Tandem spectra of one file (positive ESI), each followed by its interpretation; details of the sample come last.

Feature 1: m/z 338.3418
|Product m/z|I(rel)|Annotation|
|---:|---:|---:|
|81.0689|24|C6H9+|
|83.0848|37|C6H11+|
|85.1007|17|C6H13+|
|86.0610|14||
|95.0863|31|C7H11+|
|97.0652|10|C6H9O+|
|97.1009|44|C7H13+|
|100.0766|26||
|109.1009|30|C8H13+|
|111.0812|13|C7H11O+|
|111.1172|39|C8H15+|
|114.0913|13|C6H12NO+|
|121.0987|20||
|123.1167|19|C9H15+|
|125.0971|18||
|128.1072|21|C7H14NO+|
|135.1172|22|C10H15+|
|137.1322|12|C10H17+|
|139.1115|14|C9H15O+|
|142.1215|16|C8H16NO+|
|149.1320|18|C11H17+|
|151.1508|11||
|156.1376|18|C9H18NO+|
|163.1494|20||
|170.1532|13|C10H20NO+|
|184.1725|25||
|191.1804|15||
|198.1813|11||
|212.1988|13||
|240.2301|14||
|254.2481|10|C16H32NO+ loss of C6H12|
|268.2642|13|C17H34NO+ loss of C5H10|
|303.3044|59|C22H39+ loss of H2O + NH3|
|321.3142|143|C22H41O+ loss of NH3|
|322.3174|46||
|338.3417|999|C22H44NO+ precursor|
Call: Tentatively the lipid FA 22:1 amide (C22H43NO, [M+H]+). Retention time: 499 s.

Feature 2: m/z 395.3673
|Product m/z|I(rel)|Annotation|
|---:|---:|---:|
|81.0699|111|C6H9+|
|83.0864|25|C6H11+|
|85.1014|33|C6H13+|
|91.0547|26|C7H7+|
|93.0702|37|C7H9+|
|95.0848|33|C7H11+|
|97.1025|44||
|99.1173|20|C7H15+|
|105.0704|30|C8H9+|
|107.0852|26|C8H11+|
|109.1022|32||
|117.0703|49|C9H9+|
|119.0842|31||
|123.1162|30|C9H15+|
|131.0866|46||
|133.1018|148|C10H13+|
|135.1172|25|C10H15+|
|137.1345|30||
|143.0859|21|C11H11+|
|145.1004|270|C11H13+|
|147.1163|98|C11H15+|
|157.0998|46||
|159.1161|187|C12H15+|
|160.1208|29||
|161.1320|55|C12H17+|
|173.1336|76||
|185.1304|52||
|187.1470|39|C14H19+|
|199.1482|41|C15H19+|
|213.1632|42|C16H21+|
|255.2089|33||
|275.2746|28|C20H35+|
|289.2922|27||
|297.2574|33|C22H33+ loss of C7H14|
|393.2963|32||
|395.3662|999|C29H47+ precursor|
Call: Best ion formula, uncertain: C29H47+. Likely class: Steroids and steroid derivatives. Retention time: 500 s.
Ranked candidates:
  19% Ikshusterol, CCC(CCC(C)C1CCC2C3C(O)C=C4CC(O)CCC4(C)C3CCC12C)C(C)C as [M+H-2H2O]+
  4% Stigmast-4-ene-3,6-diol, CCC(CCC(C)C1CCC2C3CC(O)C4=CC(O)CCC4(C)C3CCC12C)C(C)C as [M+H-2H2O]+
  4% CCC(CCC(C)C1CCC2C3C=CC4=CC=CCC4(C)C3CCC12C)C(C)C as [M+H]+
  73% none of these

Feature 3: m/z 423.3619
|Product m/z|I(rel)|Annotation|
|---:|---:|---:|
|93.0719|47||
|95.0857|143|C7H11+|
|107.0845|126|C8H11+|
|109.1023|110||
|119.0836|52||
|121.1009|234|C9H13+|
|123.1172|122|C9H15+|
|125.0980|67||
|133.1004|104|C10H13+|
|135.1176|145||
|137.1337|89||
|145.0997|116||
|147.1156|164||
|149.1351|99||
|159.1183|63||
|161.1313|99|C12H17+|
|163.1465|65||
|173.1323|52|C13H17+|
|175.1486|129|C13H19+|
|177.1626|46|C13H21+|
|191.1807|63||
|193.1571|65||
|201.1618|97||
|203.1784|100|C15H23+|
|205.1623|50||
|205.1950|125|C15H25+|
|217.1945|182|C16H25+|
|219.1740|218|C15H23O+|
|245.2250|49|C18H29+|
|259.2160|60||
|271.2052|46|C19H27O+|
|285.2175|70||
|327.2682|613|C23H35O+ loss of C7H12|
|328.2698|134||
|339.2674|140|C24H35O+ loss of C6H12|
|423.3611|999|C30H47O+ precursor|
Call: C30H47O+; most likely C30H46O as [M+H]+. No structure assigned. Retention time: 501 s.

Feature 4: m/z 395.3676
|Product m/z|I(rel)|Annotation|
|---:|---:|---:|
|81.0701|74|C6H9+|
|83.0864|19|C6H11+|
|85.1015|23|C6H13+|
|93.0700|16|C7H9+|
|95.0851|41|C7H11+|
|97.1010|22|C7H13+|
|105.0699|28|C8H9+|
|107.0851|20|C8H11+|
|109.1015|33|C8H13+|
|111.1161|28|C8H15+|
|117.0692|16|C9H9+|
|119.0857|23|C9H11+|
|121.1000|16|C9H13+|
|123.1170|17|C9H15+|
|125.1324|17|C9H17+|
|131.0852|37|C10H11+|
|133.1008|110|C10H13+|
|137.1325|17|C10H17+|
|145.1009|156|C11H13+|
|147.1167|68|C11H15+|
|157.1005|24|C12H13+|
|159.1168|124|C12H15+|
|160.1202|15||
|161.1321|28|C12H17+|
|173.1329|48|C13H17+|
|185.1335|24||
|187.1473|23|C14H19+|
|199.1480|27|C15H19+|
|201.1631|23|C15H21+|
|213.1637|32|C16H21+|
|227.1801|20|C17H23+|
|241.1961|33|C18H25+|
|255.2098|32|C19H27+|
|275.2732|25|C20H35+|
|289.2896|15|C21H37+|
|395.3676|999|C29H47+ precursor|
Call: Best ion formula, uncertain: C29H47+. Likely class: Steroids and steroid derivatives. Retention time: 501 s.
Ranked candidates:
  19% Ikshusterol, CCC(CCC(C)C1CCC2C3C(O)C=C4CC(O)CCC4(C)C3CCC12C)C(C)C as [M+H-2H2O]+
  4% Stigmast-4-ene-3,6-diol, CCC(CCC(C)C1CCC2C3CC(O)C4=CC(O)CCC4(C)C3CCC12C)C(C)C as [M+H-2H2O]+
  4% CCC(CCC(C)C1CCC2C3C=CC4=CC=CCC4(C)C3CCC12C)C(C)C as [M+H]+
  73% none of these

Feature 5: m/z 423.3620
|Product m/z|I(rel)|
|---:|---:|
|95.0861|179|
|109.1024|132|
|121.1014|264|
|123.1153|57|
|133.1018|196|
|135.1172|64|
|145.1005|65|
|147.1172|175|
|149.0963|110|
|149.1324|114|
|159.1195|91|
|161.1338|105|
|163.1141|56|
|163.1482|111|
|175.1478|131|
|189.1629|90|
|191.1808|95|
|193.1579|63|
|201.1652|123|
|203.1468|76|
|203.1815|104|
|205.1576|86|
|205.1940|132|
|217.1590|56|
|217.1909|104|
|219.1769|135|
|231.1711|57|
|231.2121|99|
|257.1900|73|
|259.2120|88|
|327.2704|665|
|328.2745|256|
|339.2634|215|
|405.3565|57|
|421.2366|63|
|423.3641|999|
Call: C30H47O+; most likely C30H46O as [M+H]+. No structure assigned. Retention time: 501 s.

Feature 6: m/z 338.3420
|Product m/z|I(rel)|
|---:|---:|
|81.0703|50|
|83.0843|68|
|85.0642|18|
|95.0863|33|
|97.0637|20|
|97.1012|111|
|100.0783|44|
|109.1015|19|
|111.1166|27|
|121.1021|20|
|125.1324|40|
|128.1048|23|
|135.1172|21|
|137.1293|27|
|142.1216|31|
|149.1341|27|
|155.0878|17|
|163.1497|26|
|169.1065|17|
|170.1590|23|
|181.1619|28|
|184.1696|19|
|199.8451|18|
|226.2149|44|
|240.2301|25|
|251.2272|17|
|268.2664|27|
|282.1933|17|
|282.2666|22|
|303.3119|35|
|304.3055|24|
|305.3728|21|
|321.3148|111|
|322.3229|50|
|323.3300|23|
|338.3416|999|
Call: Probably FA 22:1 amide, C22H43NO, as [M+H]+. Retention time: 502 s.

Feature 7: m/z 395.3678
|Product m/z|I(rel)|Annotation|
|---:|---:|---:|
|81.0696|77|C6H9+|
|83.0860|18|C6H11+|
|85.1010|32|C6H13+|
|93.0698|16|C7H9+|
|95.0850|39|C7H11+|
|97.1013|22|C7H13+|
|105.0697|24|C8H9+|
|107.0858|21|C8H11+|
|109.1017|26|C8H13+|
|111.1166|17|C8H15+|
|117.0699|18|C9H9+|
|119.0848|23|C9H11+|
|121.1011|22|C9H13+|
|123.1171|28|C9H15+|
|125.1327|21|C9H17+|
|131.0857|39|C10H11+|
|133.1010|107|C10H13+|
|137.1329|21|C10H17+|
|143.0851|16|C11H11+|
|145.1016|171|C11H13+|
|147.1169|78|C11H15+|
|157.1011|30|C12H13+|
|159.1169|165|C12H15+|
|160.1214|17||
|161.1316|26|C12H17+|
|173.1322|40|C13H17+|
|185.1314|18|C14H17+|
|199.1478|28|C15H19+|
|213.1635|27|C16H21+|
|227.1802|19|C17H23+|
|241.1942|35|C18H25+|
|247.2435|18||
|255.2086|37||
|275.2731|22|C20H35+|
|289.2888|16|C21H37+|
|395.3680|999|C29H47+ precursor|
Call: Best ion formula, uncertain: C29H47+. Likely class: Steroids and steroid derivatives. Retention time: 502 s.
Ranked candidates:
  19% Ikshusterol, CCC(CCC(C)C1CCC2C3C(O)C=C4CC(O)CCC4(C)C3CCC12C)C(C)C as [M+H-2H2O]+
  4% Stigmast-4-ene-3,6-diol, CCC(CCC(C)C1CCC2C3CC(O)C4=CC(O)CCC4(C)C3CCC12C)C(C)C as [M+H-2H2O]+
  4% CCC(CCC(C)C1CCC2C3C=CC4=CC=CCC4(C)C3CCC12C)C(C)C as [M+H]+
  73% none of these

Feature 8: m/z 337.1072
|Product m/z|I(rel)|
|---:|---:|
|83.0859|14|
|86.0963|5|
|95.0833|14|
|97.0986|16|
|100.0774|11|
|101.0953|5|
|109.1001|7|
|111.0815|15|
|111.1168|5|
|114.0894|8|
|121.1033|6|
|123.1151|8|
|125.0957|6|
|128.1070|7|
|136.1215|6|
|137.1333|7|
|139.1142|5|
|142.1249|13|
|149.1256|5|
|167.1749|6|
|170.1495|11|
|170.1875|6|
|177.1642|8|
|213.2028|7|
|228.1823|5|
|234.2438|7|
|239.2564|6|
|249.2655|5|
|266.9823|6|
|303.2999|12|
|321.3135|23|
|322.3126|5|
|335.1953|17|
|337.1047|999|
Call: Low-mass fragments fit 128.1070 C7H14NO+, 111.1168 C8H15+, 109.1001 C8H13+, 86.0963 C5H12N+, 83.0859 C6H11+. Retention time: 502 s.

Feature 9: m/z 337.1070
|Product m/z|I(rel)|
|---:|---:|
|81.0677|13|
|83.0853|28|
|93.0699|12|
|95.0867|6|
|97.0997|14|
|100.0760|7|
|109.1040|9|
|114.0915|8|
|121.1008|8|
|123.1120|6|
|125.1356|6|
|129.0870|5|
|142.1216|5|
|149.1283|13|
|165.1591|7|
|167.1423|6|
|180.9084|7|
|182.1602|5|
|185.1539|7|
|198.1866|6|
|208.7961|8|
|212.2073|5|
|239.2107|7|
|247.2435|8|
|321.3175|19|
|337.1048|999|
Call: Low-mass fragments fit 149.1283 C6H17N2O2+, 121.1008 C9H13+, 114.0915 C6H12NO+, 100.0760 C5H10NO+, 93.0699 C7H9+, 83.0853 C6H11+. Retention time: 503 s.

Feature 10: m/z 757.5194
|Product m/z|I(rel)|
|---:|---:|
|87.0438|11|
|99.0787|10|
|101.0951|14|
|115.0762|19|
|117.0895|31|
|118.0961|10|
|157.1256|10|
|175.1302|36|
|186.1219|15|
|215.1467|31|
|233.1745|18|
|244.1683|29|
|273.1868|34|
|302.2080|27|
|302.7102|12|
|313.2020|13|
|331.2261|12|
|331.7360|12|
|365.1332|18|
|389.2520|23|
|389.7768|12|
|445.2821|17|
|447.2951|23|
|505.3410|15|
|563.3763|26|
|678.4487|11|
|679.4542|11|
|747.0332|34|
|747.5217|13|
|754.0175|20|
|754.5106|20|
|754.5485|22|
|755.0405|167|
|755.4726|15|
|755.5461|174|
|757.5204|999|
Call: Best ion formula, uncertain: C41H75NO9P+. What was isolated is the M+1 isotope of that ion. Retention time: 505 s.

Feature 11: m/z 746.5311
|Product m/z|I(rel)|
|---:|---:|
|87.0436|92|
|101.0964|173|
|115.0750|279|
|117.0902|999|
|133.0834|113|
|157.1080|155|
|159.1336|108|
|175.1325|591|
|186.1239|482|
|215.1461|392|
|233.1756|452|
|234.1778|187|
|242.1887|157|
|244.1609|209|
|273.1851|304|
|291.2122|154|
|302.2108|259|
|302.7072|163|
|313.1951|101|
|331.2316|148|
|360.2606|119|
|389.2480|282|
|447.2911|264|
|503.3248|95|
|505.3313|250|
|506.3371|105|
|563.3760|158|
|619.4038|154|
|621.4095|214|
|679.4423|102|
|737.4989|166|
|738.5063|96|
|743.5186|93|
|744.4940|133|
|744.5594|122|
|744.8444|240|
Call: Low-mass fragments fit 157.1080 C6H13N4O+, 101.0964 C6H13O+, 87.0436 C4H7O2+. Retention time: 505 s.

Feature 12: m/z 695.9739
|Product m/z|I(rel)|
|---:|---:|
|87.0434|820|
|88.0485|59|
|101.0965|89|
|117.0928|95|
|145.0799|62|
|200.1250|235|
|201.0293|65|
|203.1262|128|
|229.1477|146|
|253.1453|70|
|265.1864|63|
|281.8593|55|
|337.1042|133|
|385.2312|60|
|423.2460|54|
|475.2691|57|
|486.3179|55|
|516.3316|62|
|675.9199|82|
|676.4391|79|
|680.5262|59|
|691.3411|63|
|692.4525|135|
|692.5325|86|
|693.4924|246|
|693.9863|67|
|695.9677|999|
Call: Low-mass fragments fit 101.0965 C6H13O+, 87.0434 C4H7O2+. Retention time: 507 s.

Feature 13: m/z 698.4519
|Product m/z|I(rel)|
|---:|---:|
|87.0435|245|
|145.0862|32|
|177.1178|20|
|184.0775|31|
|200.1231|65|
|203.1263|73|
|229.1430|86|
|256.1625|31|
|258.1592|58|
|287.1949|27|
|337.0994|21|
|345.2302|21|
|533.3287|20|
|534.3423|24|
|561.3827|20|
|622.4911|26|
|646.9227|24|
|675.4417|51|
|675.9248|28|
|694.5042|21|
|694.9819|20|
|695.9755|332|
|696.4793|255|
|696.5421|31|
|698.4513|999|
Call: Low-mass fragments fit 145.0862 C7H13O3+, 87.0435 C4H7O2+. Retention time: 508 s.

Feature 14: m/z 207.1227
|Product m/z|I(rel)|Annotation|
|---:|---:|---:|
|78.9134|40||
|83.0621|114||
|124.0854|102||
|125.0738|34||
|148.0863|284|C8H10N3+ loss of C2H5NO|
|149.0717|48|C8H9N2O+ loss of C2H6N2|
|149.0976|42||
|150.0347|34||
|150.0701|24||
|165.0304|54||
|165.0736|35||
|165.1135|896|C8H13N4+ loss of C2H2O|
|166.0985|150||
|166.1196|134||
|167.0980|57||
|207.1231|999|C10H15N4O+ precursor|
Call: Best ion formula, uncertain: C10H15N4O+. A better scan would help confirm this. Retention time: 508 s.

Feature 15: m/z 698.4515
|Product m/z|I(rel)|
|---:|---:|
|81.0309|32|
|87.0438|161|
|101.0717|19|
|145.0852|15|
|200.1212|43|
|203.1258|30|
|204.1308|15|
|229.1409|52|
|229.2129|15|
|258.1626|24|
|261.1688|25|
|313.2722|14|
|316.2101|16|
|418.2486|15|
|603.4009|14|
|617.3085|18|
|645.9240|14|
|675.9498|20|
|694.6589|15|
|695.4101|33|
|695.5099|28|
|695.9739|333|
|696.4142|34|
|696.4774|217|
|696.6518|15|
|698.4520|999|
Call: Low-mass fragments fit 101.0717 C4H9N2O+, 87.0438 C4H7O2+. Retention time: 508 s.

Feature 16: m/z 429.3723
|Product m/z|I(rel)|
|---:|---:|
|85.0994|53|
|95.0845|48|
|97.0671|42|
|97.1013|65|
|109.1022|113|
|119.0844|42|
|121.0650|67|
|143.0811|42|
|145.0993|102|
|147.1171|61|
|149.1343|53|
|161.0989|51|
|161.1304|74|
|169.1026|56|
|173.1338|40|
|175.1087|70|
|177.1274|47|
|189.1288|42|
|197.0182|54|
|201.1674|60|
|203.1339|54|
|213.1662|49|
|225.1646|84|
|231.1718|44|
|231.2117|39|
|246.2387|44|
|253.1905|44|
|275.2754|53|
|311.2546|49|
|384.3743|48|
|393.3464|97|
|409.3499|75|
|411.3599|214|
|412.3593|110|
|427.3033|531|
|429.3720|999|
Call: The ion is C29H49O2+. Retention time: 509 s.

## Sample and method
Organism: Homo sapiens
Instrument: maXis
Preparation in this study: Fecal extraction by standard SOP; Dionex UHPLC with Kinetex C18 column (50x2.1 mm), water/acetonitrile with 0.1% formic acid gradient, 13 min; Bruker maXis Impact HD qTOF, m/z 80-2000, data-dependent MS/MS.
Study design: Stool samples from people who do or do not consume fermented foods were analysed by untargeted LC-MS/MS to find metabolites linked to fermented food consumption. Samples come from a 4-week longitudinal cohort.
Material: feces
Title: Danone fermentation study
MassIVE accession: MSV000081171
